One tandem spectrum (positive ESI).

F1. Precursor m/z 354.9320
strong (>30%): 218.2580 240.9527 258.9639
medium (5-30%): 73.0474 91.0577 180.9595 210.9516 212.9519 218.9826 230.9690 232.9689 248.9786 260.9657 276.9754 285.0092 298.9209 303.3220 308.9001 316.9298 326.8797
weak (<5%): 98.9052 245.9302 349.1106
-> Reads as inorganic or metal-containing ion. (p = 0.80). tR 30 s.

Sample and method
Source given for the study: environmental samples
Acquired on: Q Exactive
Preparation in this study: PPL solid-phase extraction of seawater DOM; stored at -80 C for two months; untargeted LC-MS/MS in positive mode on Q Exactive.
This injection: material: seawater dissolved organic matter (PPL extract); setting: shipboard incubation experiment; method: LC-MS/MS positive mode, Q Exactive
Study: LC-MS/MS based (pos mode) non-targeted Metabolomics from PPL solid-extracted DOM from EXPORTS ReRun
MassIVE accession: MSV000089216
